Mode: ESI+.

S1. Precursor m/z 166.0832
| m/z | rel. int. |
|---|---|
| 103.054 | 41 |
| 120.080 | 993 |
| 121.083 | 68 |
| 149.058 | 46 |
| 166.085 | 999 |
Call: Tentatively Phenylalanine, NC(Cc1ccccc1)C(=O)O (C9H11NO2, [M+H]+). This scan alone may not settle the call. tR 0.8 min.
Peak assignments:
103.054 = C8H7+
120.080 = C8H10N+
166.085 = C9H12NO2+ (precursor)
Possible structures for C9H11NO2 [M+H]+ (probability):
0.64 Phenylalanine, NC(Cc1ccccc1)C(=O)O
0.36 other

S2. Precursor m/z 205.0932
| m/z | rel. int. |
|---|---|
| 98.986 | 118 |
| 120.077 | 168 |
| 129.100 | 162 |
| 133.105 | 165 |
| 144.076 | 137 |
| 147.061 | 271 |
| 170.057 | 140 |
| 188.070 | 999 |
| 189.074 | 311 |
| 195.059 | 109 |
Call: Neutral losses: NH3 to 188.070, H2O + NH3 to 170.057. By mass alone: 144.076 C5H10N3O2+. No formula scored well. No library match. tR 0.8 min.

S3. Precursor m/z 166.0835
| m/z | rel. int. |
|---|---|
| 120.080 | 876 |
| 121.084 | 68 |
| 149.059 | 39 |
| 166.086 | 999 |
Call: Composition C9H12NO2+; not identified further. tR 0.9 min.
Peak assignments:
120.080 = C8H10N+
149.059 = C9H9O2+
166.086 = C9H12NO2+ (precursor)
Possible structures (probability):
0.30 Cinnamic acid, O=C(O)C=Cc1ccccc1 as [M+NH4]+
0.08 Phenylalanine, NC(Cc1ccccc1)C(=O)O as [M+H]+
0.62 other

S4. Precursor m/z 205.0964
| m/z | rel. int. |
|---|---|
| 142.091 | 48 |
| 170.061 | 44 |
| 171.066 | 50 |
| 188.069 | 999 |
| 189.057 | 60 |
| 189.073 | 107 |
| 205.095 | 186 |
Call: Likely Tryptophan, NC(Cc1c[nH]c2ccccc12)C(=O)O (C11H12N2O2, [M+H]+). This scan alone may not settle the call. tR 0.9 min.
Peak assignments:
170.061 = C11H8NO+
188.069 = C11H10NO2+
Possible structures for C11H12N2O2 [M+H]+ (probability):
0.71 Tryptophan, NC(Cc1c[nH]c2ccccc12)C(=O)O
0.29 other

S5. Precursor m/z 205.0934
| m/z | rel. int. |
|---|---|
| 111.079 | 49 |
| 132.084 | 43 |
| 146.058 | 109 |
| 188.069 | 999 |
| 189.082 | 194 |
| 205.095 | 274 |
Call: Tentatively Tryptophan, NC(Cc1c[nH]c2ccccc12)C(=O)O (C11H12N2O2, [M+H]+). This scan alone may not settle the call. tR 0.9 min.
Peak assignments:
111.079 = C7H11O+
188.069 = C11H10NO2+
205.095 = C11H13N2O2+ (precursor)
Possible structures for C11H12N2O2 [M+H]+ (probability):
0.69 Tryptophan, NC(Cc1c[nH]c2ccccc12)C(=O)O
0.31 other

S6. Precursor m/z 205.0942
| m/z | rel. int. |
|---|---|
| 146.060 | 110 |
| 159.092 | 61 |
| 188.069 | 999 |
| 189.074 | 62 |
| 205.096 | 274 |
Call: Likely Tryptophan, NC(Cc1c[nH]c2ccccc12)C(=O)O (C11H12N2O2, [M+H]+). Likely class: Indoles and derivatives. tR 1.7 min.
Peak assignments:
146.060 = C9H8NO+
159.092 = C10H11N2+ tryptophan immonium
188.069 = C11H10NO2+
205.096 = C11H13N2O2+ (precursor)
Possible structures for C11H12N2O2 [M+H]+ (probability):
0.83 Tryptophan, NC(Cc1c[nH]c2ccccc12)C(=O)O
0.17 other

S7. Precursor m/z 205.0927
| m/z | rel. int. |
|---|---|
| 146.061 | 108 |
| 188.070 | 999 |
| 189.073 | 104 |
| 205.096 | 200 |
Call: Ranked ion formulas (unconfirmed): C9H12F3N2+ 0.56; C9H14N2NaO2+ 0.15. The first would be C9H11F3N2 as [M+H]+. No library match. tR 1.7 min.

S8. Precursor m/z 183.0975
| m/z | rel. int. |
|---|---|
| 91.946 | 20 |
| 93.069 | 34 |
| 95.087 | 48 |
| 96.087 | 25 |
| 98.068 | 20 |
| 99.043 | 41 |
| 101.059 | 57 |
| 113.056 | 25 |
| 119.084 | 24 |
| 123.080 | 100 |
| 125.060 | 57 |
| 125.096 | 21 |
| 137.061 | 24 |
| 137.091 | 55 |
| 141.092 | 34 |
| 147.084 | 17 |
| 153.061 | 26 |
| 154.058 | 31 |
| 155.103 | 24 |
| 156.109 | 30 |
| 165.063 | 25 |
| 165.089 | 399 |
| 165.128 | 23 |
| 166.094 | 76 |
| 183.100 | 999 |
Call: Neutral losses: H2O to 165.089. By mass alone: 95.087 C7H11+. Ranked ion formulas (unconfirmed): C8H16NaO3+ 0.26. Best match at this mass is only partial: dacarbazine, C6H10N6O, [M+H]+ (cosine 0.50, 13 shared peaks). tR 2.2 min.

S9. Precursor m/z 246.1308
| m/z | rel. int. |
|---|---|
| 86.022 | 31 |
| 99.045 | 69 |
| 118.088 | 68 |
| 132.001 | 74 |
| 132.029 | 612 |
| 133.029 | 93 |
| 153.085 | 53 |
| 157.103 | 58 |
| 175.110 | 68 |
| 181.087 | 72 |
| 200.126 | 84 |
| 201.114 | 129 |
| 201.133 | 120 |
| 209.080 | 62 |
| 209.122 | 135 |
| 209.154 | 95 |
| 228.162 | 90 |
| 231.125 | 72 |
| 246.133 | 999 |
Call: Neutral losses: CH2O2 to 200.126. By mass alone: 86.022 C3H4NO2+. No formula scored well. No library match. tR 2.2 min.

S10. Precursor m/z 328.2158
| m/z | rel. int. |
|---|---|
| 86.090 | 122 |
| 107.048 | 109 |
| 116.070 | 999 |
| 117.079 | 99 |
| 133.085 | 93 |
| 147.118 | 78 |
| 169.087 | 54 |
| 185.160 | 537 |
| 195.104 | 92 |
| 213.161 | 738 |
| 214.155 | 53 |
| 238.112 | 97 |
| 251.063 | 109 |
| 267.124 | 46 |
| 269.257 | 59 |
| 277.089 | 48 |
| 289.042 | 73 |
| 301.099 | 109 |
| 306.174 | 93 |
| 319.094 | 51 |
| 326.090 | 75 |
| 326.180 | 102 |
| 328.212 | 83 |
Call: By mass alone: 147.118 C11H15+, 116.070 C5H10NO2+. No formula scored well. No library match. tR 2.4 min.

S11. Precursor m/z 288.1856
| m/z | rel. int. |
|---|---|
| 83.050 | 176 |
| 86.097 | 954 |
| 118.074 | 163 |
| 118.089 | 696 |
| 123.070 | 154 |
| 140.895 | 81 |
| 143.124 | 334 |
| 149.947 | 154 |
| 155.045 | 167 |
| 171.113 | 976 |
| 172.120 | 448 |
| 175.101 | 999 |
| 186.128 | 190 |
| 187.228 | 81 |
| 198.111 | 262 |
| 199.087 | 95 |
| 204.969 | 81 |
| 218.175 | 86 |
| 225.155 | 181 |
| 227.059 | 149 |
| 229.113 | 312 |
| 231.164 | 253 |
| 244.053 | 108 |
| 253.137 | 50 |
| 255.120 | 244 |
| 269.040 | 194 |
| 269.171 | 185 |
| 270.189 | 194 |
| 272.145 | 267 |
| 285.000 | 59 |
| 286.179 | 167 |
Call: Neutral losses: C3H9N to 229.113. By mass alone: 86.097 C5H12N+. Often a marker: 86.097 (leucine or isoleucine immonium); isomers are possible. No formula scored well. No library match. tR 2.4 min.

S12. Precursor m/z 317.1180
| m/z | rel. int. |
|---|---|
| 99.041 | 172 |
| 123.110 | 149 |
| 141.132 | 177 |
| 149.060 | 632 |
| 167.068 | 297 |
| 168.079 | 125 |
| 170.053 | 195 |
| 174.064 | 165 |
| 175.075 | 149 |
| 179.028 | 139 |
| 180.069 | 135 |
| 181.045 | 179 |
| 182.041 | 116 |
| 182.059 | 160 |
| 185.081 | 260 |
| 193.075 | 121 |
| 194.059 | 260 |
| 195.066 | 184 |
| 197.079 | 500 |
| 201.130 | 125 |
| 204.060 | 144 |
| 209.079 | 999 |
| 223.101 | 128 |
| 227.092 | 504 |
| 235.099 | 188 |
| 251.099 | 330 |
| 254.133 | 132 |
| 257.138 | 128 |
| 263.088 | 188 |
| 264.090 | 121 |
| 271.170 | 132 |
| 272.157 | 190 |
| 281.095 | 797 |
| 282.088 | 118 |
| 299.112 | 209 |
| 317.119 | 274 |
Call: Tentative composition C14H21O8+. This scan alone may not settle the call. tR 2.4 min.

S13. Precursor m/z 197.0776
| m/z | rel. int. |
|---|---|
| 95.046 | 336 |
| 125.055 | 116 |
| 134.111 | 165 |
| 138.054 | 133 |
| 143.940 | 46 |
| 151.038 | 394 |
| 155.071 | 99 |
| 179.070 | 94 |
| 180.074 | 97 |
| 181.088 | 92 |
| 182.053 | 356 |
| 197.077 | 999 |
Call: Neutral losses: H2O to 179.070, C2H6O to 151.038. No formula scored well. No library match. tR 2.5 min.

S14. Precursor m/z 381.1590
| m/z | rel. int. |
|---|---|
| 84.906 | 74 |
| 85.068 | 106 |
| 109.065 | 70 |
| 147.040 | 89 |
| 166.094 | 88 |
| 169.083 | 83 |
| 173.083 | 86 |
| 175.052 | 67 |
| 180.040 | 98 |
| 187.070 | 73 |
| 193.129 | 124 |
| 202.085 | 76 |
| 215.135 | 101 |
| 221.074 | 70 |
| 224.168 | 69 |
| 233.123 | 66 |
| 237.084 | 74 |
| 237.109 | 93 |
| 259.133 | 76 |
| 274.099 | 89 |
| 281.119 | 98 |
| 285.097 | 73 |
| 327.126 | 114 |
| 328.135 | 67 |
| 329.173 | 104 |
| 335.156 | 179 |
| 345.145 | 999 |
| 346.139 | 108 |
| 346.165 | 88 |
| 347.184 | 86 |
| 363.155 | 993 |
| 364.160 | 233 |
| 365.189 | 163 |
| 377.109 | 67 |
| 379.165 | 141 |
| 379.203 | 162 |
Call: Neutral losses: H2O to 363.155, CH2O2 to 335.156. No formula scored well. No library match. tR 3.0 min.

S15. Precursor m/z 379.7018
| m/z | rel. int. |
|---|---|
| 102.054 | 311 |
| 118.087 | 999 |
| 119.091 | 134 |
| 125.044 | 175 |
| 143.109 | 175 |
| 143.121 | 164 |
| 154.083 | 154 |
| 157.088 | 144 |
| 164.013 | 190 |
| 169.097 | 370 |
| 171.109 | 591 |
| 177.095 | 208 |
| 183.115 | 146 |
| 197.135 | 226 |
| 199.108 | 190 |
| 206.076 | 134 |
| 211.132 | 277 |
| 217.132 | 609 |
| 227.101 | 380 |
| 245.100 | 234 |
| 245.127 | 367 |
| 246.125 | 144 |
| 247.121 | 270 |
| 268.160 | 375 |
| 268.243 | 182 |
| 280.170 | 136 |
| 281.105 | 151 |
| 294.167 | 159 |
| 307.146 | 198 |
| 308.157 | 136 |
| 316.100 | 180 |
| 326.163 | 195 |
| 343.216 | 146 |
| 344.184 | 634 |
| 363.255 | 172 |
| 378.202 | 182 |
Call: By mass alone: 118.087 C5H12NO2+, 102.054 C4H8NO2+. No formula scored well. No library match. tR 3.3 min.

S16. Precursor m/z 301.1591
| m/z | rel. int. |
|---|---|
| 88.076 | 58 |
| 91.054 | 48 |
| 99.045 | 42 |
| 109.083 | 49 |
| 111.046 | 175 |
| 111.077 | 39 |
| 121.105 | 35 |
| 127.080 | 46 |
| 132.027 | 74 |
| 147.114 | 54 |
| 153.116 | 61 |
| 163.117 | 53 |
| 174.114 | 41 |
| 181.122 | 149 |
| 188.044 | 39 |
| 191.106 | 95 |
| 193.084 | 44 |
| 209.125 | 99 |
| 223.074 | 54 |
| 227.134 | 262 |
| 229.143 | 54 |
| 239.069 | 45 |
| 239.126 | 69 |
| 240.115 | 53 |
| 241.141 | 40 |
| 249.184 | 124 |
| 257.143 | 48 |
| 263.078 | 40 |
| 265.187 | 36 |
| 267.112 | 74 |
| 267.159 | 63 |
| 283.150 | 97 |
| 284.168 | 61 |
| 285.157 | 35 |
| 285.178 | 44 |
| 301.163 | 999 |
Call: Neutral losses: H2O to 283.150, HCl to 265.187, C2H4O2 to 241.141. By mass alone: 111.046 C6H7O2+, 88.076 C4H10NO+. No formula scored well. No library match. tR 3.4 min.

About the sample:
Species: Mus musculus
Mass spectrometer: maXis
Preparation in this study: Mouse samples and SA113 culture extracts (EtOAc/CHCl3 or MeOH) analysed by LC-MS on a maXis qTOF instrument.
Sample metadata: group: G3
Dataset: Staphylococcus aureus SA113 - Mice atopic dermatitis experiments
Keywords: atopic dermatitis, Staphylococcus aureus
